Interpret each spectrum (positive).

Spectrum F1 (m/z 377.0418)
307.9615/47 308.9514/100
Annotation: Reads as inorganic or metal-containing ion. A better scan would help confirm this. (p = 0.78). Elutes at 3186 s. Collision energy 35.

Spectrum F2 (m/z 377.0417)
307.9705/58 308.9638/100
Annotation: Reads as inorganic or metal-containing ion. A better scan would help confirm this. (p = 0.78). Elutes at 3188 s. Collision energy 35.

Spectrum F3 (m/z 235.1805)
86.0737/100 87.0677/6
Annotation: Best ion formula, uncertain: C14H23N2O+. (p = 0.63). Elutes at 3189 s. Collision energy 35.

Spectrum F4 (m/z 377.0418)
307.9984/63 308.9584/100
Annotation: Reads as inorganic or metal-containing ion. A better scan would help confirm this. (p = 0.78). Elutes at 3189 s. Collision energy 35.

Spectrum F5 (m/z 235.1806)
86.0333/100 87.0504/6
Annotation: Best ion formula, uncertain: C14H23N2O+. Much of the strong signal is not assigned to this ion. Elutes at 3191 s. Collision energy 35.

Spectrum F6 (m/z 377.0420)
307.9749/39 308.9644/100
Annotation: Reads as inorganic or metal-containing ion. A better scan would help confirm this. (p = 0.78). Elutes at 3191 s. Collision energy 35.

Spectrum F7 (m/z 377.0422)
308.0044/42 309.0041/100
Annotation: Reads as inorganic or metal-containing ion. A better scan would help confirm this. (p = 0.78). Elutes at 3195 s. Collision energy 35.

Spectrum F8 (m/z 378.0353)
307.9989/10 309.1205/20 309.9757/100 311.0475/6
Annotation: Reads as inorganic or metal-containing ion. A better scan would help confirm this. (p = 0.78). Elutes at 3196 s. Collision energy 35.

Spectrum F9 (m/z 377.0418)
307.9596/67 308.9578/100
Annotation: Reads as inorganic or metal-containing ion. A better scan would help confirm this. (p = 0.78). Elutes at 3197 s. Collision energy 35.

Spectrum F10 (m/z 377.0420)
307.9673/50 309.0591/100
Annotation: Reads as inorganic or metal-containing ion. A better scan would help confirm this. (p = 0.78). Elutes at 3199 s. Collision energy 35.

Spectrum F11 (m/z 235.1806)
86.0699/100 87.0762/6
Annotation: Best ion formula, uncertain: C14H23N2O+. Much of the strong signal is not assigned to this ion. Elutes at 3200 s. Collision energy 35.

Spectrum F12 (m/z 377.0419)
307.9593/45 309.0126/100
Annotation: Reads as inorganic or metal-containing ion. A better scan would help confirm this. (p = 0.78). Elutes at 3201 s. Collision energy 35.

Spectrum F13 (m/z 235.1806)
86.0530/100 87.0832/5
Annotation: Best ion formula, uncertain: C14H23N2O+. Much of the strong signal is not assigned to this ion. Elutes at 3202 s. Collision energy 35.

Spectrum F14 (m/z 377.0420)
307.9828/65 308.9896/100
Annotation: Reads as inorganic or metal-containing ion. A better scan would help confirm this. (p = 0.78). Elutes at 3203 s. Collision energy 35.

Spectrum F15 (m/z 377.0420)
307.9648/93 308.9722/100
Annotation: Reads as inorganic or metal-containing ion. A better scan would help confirm this. (p = 0.78). Elutes at 3205 s. Collision energy 35.

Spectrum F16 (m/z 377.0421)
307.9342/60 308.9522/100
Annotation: Reads as inorganic or metal-containing ion. A better scan would help confirm this. (p = 0.78). Elutes at 3206 s. Collision energy 35.

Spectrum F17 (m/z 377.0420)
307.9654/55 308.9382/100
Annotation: Reads as inorganic or metal-containing ion. A better scan would help confirm this. (p = 0.78). Elutes at 3208 s. Collision energy 35.

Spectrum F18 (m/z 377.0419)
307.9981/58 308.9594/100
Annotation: Reads as inorganic or metal-containing ion. A better scan would help confirm this. (p = 0.78). Elutes at 3210 s. Collision energy 35.

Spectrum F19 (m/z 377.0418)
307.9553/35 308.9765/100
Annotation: Reads as inorganic or metal-containing ion. (p = 0.80). Elutes at 3212 s. Collision energy 35.

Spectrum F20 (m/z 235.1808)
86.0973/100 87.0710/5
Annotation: Best ion formula, uncertain: C14H23N2O+. (p = 0.56). Elutes at 3213 s. Collision energy 35.
Assigned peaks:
  86.0973 = C5H12N+

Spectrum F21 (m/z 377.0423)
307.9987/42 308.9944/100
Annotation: Reads as inorganic or metal-containing ion. A better scan would help confirm this. (p = 0.78). Elutes at 3214 s. Collision energy 35.

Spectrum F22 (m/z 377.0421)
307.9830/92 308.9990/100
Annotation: Reads as inorganic or metal-containing ion. A better scan would help confirm this. (p = 0.78). Elutes at 3216 s. Collision energy 35.

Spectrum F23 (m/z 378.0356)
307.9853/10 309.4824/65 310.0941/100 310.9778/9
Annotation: Reads as inorganic or metal-containing ion. A better scan would help confirm this. (p = 0.78). Elutes at 3217 s. Collision energy 35.

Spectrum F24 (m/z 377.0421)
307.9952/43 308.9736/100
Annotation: Reads as inorganic or metal-containing ion. A better scan would help confirm this. (p = 0.78). Elutes at 3218 s. Collision energy 35.

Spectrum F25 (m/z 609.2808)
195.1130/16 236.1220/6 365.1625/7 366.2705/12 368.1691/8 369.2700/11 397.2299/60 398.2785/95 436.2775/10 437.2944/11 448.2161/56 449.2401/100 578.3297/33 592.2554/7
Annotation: Tentatively Reserpine, COC(=O)C1C2CC3c4[nH]c5cc(OC)ccc5c4CCN3CC2CC(OC(=O)c2cc(OC)c(OC)c(OC)c2)C1OC (C33H40N2O9, [M+H]+). A better scan would help confirm this. (p = 0.52). Elutes at 3220 s. Collision energy 35.
Assigned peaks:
  195.1130 = C10H15N2O2+
  368.1691 = C18H26NO7+
  592.2554 = C33H38NO9+ (NH3 lost)
Structure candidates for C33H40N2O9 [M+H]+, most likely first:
  Reserpine, COC(=O)C1C2CC3c4[nH]c5cc(OC)ccc5c4CCN3CC2CC(OC(=O)c2cc(OC)c(OC)c(OC)c2)C1OC, p=0.52
  Methoserpidine, COC(=O)C1C2CC3c4[nH]c5ccc(OC)cc5c4CCN3CC2CC(OC(=O)c2cc(OC)c(OC)c(OC)c2)C1OC, p=0.08
  not listed, p=0.40

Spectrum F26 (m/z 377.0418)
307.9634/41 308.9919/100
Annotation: Reads as inorganic or metal-containing ion. A better scan would help confirm this. (p = 0.78). Elutes at 3222 s. Collision energy 35.

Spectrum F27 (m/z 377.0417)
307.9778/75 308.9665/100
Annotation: Reads as inorganic or metal-containing ion. A better scan would help confirm this. (p = 0.78). Elutes at 3226 s. Collision energy 35.

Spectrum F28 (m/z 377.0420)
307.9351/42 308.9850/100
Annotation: Reads as inorganic or metal-containing ion. A better scan would help confirm this. (p = 0.78). Elutes at 3227 s. Collision energy 35.

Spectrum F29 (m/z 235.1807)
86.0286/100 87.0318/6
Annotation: Best ion formula, uncertain: C14H23N2O+. Much of the strong signal is not assigned to this ion. Elutes at 3229 s. Collision energy 35.

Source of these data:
Listed for the study as a whole: Jatropha curcas, blank sample
Mass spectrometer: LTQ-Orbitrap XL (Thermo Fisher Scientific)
Sample: organism: Jatropha curcas; dev stage: stage 2; isolate: KDRI2022_SE15_JC0002
Study: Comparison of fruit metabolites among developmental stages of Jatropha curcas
